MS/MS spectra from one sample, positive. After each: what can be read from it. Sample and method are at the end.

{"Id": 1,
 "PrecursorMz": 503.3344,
 "msms": [[503.3340, 100, "precursor"], [485.3220, 61, "C28H46NaO5+ loss of H2O"], [486.3228, 13], [340.2731, 9, "C22H37NaO+•"], [501.3672, 6], [482.3312, 5], [337.1436, 5], [310.1845, 5], [383.3286, 5], [485.8253, 5], [199.1134, 4], [218.0939, 4], [173.1317, 4, "C13H17+"], [443.3510, 4], [471.3122, 4], [241.1182, 4], [193.0942, 4], [313.1984, 4, "C15H30NaO5+"], [305.0744, 3], [327.2648, 3, "C21H36NaO+"], [427.3238, 3], [235.2032, 3, "C14H28NaO+"], [452.3263, 3], [473.3067, 3], [232.0726, 3], [407.3294, 3, "C27H44NaO+ loss of CH4O5"], [489.2939, 3], [427.2751, 3], [467.2979, 3], [487.3333, 3], [221.0663, 3], [369.3157, 3, "C26H41O+"], [474.3264, 3], [387.2793, 3], [426.3431, 3], [238.1227, 3]]}
Result: Best ion formula, uncertain: C28H48NaO6+. Confidence 0.64. Eluted at 8.1 min.

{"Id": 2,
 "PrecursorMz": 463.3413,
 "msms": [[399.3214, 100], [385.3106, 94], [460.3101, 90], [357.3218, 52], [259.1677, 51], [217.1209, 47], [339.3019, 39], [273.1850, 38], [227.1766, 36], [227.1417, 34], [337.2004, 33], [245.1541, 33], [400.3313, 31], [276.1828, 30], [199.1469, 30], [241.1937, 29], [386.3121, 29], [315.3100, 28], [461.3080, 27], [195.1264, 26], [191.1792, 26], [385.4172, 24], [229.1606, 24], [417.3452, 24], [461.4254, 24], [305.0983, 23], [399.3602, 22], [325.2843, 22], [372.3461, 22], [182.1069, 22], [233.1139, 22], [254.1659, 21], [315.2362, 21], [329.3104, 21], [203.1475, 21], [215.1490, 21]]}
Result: Best ion formula, uncertain: C28H47O5+. Some main peaks are unassigned, so the spectrum may be mixed. Eluted at 8.1 min.

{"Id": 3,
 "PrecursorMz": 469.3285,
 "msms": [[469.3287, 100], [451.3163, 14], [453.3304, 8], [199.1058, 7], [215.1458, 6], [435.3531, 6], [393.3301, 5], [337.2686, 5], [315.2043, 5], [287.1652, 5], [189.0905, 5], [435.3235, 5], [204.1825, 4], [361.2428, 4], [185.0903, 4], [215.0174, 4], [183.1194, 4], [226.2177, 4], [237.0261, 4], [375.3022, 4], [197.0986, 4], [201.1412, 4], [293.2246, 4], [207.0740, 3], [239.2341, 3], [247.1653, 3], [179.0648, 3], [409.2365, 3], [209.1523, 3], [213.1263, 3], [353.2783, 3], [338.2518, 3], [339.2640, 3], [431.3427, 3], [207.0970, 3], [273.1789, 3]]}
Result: Best ion formula, uncertain: C28H46NaO4+. Eluted at 8.5 min.

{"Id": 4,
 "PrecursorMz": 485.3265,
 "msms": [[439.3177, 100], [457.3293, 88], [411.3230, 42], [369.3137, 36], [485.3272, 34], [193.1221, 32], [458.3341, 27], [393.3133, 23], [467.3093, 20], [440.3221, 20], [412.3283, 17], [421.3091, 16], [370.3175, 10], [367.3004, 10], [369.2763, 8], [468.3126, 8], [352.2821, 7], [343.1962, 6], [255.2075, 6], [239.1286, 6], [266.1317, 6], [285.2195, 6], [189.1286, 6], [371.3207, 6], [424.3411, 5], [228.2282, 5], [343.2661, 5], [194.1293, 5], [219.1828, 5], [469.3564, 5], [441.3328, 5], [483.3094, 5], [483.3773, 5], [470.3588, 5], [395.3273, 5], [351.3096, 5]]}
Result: C30H45O5+; most likely C30H44O5 as [M+H]+. No structure assigned. Eluted at 8.5 min.

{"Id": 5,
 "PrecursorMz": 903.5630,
 "msms": [[903.5609, 100, "precursor"], [885.5488, 75, "C55H73N4O6+ loss of H2O"], [607.2527, 65, "C35H35N4O6+"], [661.3013, 51, "C39H41N4O6+"], [886.5583, 45, "C55H74N4O6+•"], [575.2604, 44, "C32H37N3O7+•"], [662.3058, 38], [441.3717, 37, "C30H49O2+"], [625.2661, 31, "C35H37N4O7+"], [605.2397, 25, "C35H33N4O6+"], [547.2655, 21, "C31H37N3O6+•"], [608.2537, 18], [589.2509, 15], [624.2576, 15, "C35H36N4O7+•"], [609.2676, 14, "C35H37N4O6+"], [576.2667, 13], [626.2682, 13], [593.2720, 12], [887.5562, 12], [442.3716, 12], [477.3288, 12, "C22H45N4O7+"], [899.5850, 10], [591.2580, 10, "C35H35N4O5+"], [590.2502, 10, "C35H34N4O5+•"], [481.3638, 9, "C27H49N2O5+"], [627.2662, 9], [825.5404, 8, "C51H73N2O7+ loss of C4H2N2"], [473.3510, 8, "C32H45N2O+"], [901.6721, 8], [623.2514, 7, "C35H35N4O7+"], [548.2709, 7], [854.5173, 7], [660.2941, 7, "C41H42NO7+"], [855.5364, 7], [901.6239, 6], [901.5938, 6]]}
Result: C55H75N4O7+; most likely C55H74N4O7 as [M+H]+. No structure assigned. Confidence 0.75. Eluted at 9.0 min.
Ranked candidates for C55H74N4O7 [M+H]+: C=Cc1c(C)c2cc3nc(c4c5nc(cc6[nH]c(cc1[nH]2)c(C)c6CC)C(C)=C5C(=O)OC4(O)C(=O)OC)C(CCC(=O)OCC=C(C)CCCC(C)CCCC(C)CCCC(C)C)C3C, p=0.14 | C=Cc1c(C)c2cc3nc(c4c5nc(cc6[nH]c(cc1[nH]2)c(C)c6CC)C(C)=C5C1(O)OOC41C(=O)OC)C(CCC(=O)OCC=C(C)CCCC(C)CCCC(C)CCCC(C)C)C3C, p=0.04 | something else, p=0.82

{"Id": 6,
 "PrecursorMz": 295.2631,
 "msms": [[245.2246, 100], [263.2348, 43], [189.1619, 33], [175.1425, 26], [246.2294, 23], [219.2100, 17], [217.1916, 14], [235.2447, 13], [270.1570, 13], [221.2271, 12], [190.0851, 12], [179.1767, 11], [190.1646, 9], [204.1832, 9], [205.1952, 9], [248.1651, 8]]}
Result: Ion formula C19H35O2+; adduct and structure open. Eluted at 9.1 min.

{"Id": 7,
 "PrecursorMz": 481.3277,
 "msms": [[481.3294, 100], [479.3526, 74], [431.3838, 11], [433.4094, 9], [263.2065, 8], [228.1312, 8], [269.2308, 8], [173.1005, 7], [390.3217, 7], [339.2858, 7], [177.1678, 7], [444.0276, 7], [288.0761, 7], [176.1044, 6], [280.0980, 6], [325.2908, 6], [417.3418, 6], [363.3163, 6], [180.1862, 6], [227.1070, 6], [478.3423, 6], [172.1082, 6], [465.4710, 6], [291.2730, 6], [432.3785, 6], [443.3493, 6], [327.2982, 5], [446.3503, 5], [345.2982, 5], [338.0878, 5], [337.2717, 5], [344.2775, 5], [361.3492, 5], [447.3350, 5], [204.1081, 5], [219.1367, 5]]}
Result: Ion formula C29H46NaO4+; adduct and structure open. This ion alone may not settle the call. Eluted at 9.4 min.

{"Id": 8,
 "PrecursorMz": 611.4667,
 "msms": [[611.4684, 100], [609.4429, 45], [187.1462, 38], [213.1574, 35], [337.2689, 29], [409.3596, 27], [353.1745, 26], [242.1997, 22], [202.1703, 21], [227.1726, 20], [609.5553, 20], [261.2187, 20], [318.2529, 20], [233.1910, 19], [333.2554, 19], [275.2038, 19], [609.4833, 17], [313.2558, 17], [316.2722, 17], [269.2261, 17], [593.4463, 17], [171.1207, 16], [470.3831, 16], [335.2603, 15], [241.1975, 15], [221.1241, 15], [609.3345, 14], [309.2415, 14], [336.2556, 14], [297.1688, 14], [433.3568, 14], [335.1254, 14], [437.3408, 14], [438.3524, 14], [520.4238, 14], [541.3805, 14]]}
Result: Best ion formula, uncertain: C39H63O5+. A better scan would help confirm this. Some main peaks are unassigned, so the spectrum may be mixed. Eluted at 9.4 min.

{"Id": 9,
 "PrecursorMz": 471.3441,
 "msms": [[205.0463, 100, "C9H10NaO4+"], [471.3455, 66, "precursor"], [469.3686, 16], [207.0452, 9], [206.0492, 8], [203.0359, 8], [245.2339, 7], [440.3616, 7], [439.3511, 7], [422.3409, 7], [189.1583, 7], [248.1740, 6], [385.3478, 6, "C27H45O+ loss of CH3NaO3"], [456.4863, 5], [330.2864, 5], [259.1606, 5], [332.2314, 5], [243.2567, 5], [232.1260, 5], [321.2555, 5], [454.0939, 5], [342.9981, 5], [357.3265, 4], [193.1220, 4, "C12H17O2+"], [219.1349, 4, "C12H20NaO2+"], [315.2276, 4], [208.0684, 4], [221.1846, 4], [439.5386, 4], [450.4889, 4], [229.1686, 4], [245.1520, 4], [402.3795, 4], [176.1452, 3], [445.4228, 3], [452.3453, 3]]}
Result: Best ion formula, uncertain: C28H48NaO4+. Confidence 0.57. Eluted at 9.8 min.

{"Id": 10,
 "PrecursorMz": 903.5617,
 "msms": [[607.2585, 100, "C37H37NO7+•"], [903.5663, 65, "precursor"], [608.2555, 46], [625.2640, 44, "C35H37N4O7+"], [589.2437, 27, "C35H33N4O5+"], [609.2578, 26, "C36H37N2O7+"], [885.5533, 22, "C55H73N4O6+ loss of H2O"], [623.2507, 18, "C35H35N4O7+"], [901.5822, 17], [626.2657, 17], [605.2259, 13, "C36H33N2O7+"], [611.2703, 13], [606.2431, 13], [590.2449, 13], [624.2504, 11], [886.5811, 9], [901.6353, 9], [886.6515, 8], [592.2670, 8, "C37H38NO6+"], [591.2473, 8], [825.5977, 7], [887.5952, 7], [622.2316, 7], [563.2256, 6, "C33H31N4O5+"], [520.2463, 6], [537.2426, 6], [503.2359, 6], [531.2164, 6, "C35H31O5+"], [627.2687, 6], [491.3643, 6, "C32H47N2O2+"], [605.2861, 6], [279.1186, 6, "C10H19N2O7+"], [874.5594, 6], [227.1717, 6], [869.5487, 6], [455.9406, 6]]}
Result: Best ion formula, uncertain: C55H75N4O7+. A better scan would help confirm this. Confidence 0.75. Eluted at 9.9 min.
Ranked candidates for C55H74N4O7 [M+H]+: C=Cc1c(C)c2cc3nc(c4c5nc(cc6[nH]c(cc1[nH]2)c(C)c6CC)C(C)=C5C(=O)OC4(O)C(=O)OC)C(CCC(=O)OCC=C(C)CCCC(C)CCCC(C)CCCC(C)C)C3C, p=0.11 | C=Cc1c(C)c2cc3nc(c4c5nc(cc6[nH]c(cc1[nH]2)c(C)c6CC)C(C)=C5C1(O)OOC41C(=O)OC)C(CCC(=O)OCC=C(C)CCCC(C)CCCC(C)CCCC(C)C)C3C, p=0.06 | something else, p=0.83

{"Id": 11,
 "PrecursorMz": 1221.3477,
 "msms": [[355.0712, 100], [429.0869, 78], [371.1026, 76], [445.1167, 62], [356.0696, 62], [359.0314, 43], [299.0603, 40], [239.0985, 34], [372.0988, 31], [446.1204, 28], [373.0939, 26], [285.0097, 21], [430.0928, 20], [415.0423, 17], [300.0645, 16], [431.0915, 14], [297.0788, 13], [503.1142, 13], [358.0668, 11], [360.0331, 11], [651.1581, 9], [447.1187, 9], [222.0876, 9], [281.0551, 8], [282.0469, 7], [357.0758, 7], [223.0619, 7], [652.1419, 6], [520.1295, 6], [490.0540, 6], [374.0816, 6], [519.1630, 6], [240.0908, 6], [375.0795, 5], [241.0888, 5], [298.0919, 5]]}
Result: Likely siloxane background ion. A better scan would help confirm this. Confidence 0.93. Eluted at 10.0 min.

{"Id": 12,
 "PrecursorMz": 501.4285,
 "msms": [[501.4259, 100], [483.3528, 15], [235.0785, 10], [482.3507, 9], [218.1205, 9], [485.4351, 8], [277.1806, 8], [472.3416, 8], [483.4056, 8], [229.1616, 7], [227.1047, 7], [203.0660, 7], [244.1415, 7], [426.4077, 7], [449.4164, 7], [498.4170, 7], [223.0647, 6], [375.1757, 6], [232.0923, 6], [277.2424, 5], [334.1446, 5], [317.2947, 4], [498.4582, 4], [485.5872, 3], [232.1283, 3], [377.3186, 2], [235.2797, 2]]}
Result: Best ion formula, uncertain: C31H58NaO3+. This ion alone may not settle the call. Eluted at 10.0 min.

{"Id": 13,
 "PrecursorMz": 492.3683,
 "msms": [[428.3174, 100, "C27H42NO3+ loss of C2H8O2"], [429.3169, 26], [460.3436, 19, "C28H46NO4+ loss of CH4O"], [461.3410, 16], [410.3130, 6], [332.2287, 5], [381.7952, 5], [318.7919, 5], [234.1173, 5], [248.1418, 5], [191.0672, 4], [232.0966, 4], [355.2432, 4], [431.3462, 4], [363.7843, 4], [411.3081, 4], [428.3746, 4], [285.8161, 3], [302.1867, 3], [237.0814, 3], [426.3513, 3], [318.2047, 3], [236.0946, 3], [432.0045, 3], [234.0980, 3], [460.3986, 3], [205.1908, 3], [259.7886, 3], [261.2579, 3], [280.8161, 3], [432.4408, 3], [215.7860, 3], [408.7808, 3], [303.1722, 2], [334.2405, 2], [426.9452, 2]]}
Result: Best ion formula, uncertain: C29H50NO5+. Confidence 0.57. Eluted at 10.2 min.

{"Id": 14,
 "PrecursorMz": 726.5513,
 "msms": [[666.5292, 100, "C39H72NO7+ loss of C2H4O2"], [554.4030, 69, "C31H56NO7+"], [382.2239, 52, "C20H32NO6+"], [667.5372, 47, "C39H73NO7+•"], [442.2781, 37, "C23H40NO7+"], [383.2292, 32, "C20H33NO6+•"], [536.3954, 29, "C31H54NO6+"], [400.2350, 28], [340.2127, 26, "C18H30NO5+"], [210.0753, 23, "C10H12NO4+"], [208.2096, 23], [228.0908, 22], [723.5578, 22], [724.5601, 21], [424.2713, 19], [423.3634, 17], [561.4816, 16], [555.4112, 15, "C31H57NO7+•"], [178.1599, 15], [585.4819, 15], [508.3872, 13], [723.6230, 13], [281.1329, 13, "C22H17+"], [349.1000, 13], [303.2964, 13], [424.3511, 13], [273.1855, 13, "C18H25O2+"], [336.1718, 13, "C22H24O3+•"], [275.1950, 12], [358.2204, 12, "C18H32NO6+"], [383.2942, 12, "C26H39O2+"], [668.5309, 12], [226.2247, 12], [426.3472, 12], [211.0730, 12], [201.1624, 12]]}
Result: Best ion formula, uncertain: C41H76NO9+. Confidence 0.85. Eluted at 10.5 min.

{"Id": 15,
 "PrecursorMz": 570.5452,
 "msms": [[552.5343, 100, "C35H70NO3+ loss of H2O"], [266.2835, 87, "C18H36N+"], [284.2982, 58], [534.5254, 51, "C35H68NO2+ loss of 2 H2O"], [553.5419, 44], [285.2980, 36], [268.2625, 23, "C17H34NO+"], [516.5247, 17], [310.2797, 15], [242.1706, 14], [254.2888, 14], [207.1747, 12, "C14H23O+"], [267.2854, 11], [302.3139, 11], [535.5337, 10], [198.1814, 10], [241.2717, 9], [198.1443, 8], [327.3217, 8], [267.1620, 8], [192.1736, 8, "C13H22N+"], [280.3009, 8, "C19H38N+"], [316.1233, 7], [307.2010, 6], [331.0161, 6], [215.1393, 6], [271.1838, 6], [536.5258, 6], [199.1497, 6], [326.3079, 6], [184.1333, 6, "C10H18NO2+"], [283.2635, 6, "C18H35O2+"], [567.4143, 5], [308.2926, 5], [526.4274, 5], [363.2773, 5]]}
Result: Probably Cer 35:0;O3, C35H71NO4, as [M+H]+. Confidence 0.74. Eluted at 10.6 min.

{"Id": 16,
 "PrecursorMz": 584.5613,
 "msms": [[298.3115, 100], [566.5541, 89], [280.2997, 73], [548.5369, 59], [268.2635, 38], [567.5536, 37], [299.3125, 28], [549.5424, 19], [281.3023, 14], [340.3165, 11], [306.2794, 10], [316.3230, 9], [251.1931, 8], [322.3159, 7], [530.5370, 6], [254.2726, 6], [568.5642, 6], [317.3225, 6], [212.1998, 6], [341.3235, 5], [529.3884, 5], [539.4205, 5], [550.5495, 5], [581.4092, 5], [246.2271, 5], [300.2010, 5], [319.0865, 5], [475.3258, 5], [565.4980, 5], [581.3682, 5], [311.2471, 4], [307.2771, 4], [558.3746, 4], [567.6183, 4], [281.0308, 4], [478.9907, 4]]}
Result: Ion formula C36H74NO4+; adduct and structure open. A better scan would help confirm this. Eluted at 10.9 min.

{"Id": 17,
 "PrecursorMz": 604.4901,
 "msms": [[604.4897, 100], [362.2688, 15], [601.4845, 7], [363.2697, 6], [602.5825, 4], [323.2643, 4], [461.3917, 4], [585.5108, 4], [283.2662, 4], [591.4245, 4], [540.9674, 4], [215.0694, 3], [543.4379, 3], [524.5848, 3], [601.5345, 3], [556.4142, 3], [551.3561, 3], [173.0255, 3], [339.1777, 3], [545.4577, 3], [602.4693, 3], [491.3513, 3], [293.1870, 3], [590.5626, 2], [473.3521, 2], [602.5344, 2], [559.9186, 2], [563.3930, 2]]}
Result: Best ion formula, uncertain: C35H67NNaO5+. This ion alone may not settle the call. Eluted at 11.2 min.

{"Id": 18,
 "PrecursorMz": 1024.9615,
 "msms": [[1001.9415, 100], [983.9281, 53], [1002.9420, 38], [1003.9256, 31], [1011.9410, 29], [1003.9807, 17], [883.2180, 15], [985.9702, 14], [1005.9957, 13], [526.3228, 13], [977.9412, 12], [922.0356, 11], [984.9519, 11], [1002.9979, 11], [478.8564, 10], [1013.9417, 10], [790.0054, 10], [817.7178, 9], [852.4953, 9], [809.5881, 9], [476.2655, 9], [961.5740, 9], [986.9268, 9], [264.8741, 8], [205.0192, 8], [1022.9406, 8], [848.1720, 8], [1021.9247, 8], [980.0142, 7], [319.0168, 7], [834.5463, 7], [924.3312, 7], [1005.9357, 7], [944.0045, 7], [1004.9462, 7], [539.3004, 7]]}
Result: Best ion formula, uncertain: C67H126NO5+. Some main peaks are unassigned, so the spectrum may be mixed. Eluted at 12.4 min.

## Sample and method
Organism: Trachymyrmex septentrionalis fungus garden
Mass spectrometer: maXis
Material: fungus garden
Extract: dichloromethane/methanol
Method: C18 reversed phase, ESI, maXis Q-TOF
Data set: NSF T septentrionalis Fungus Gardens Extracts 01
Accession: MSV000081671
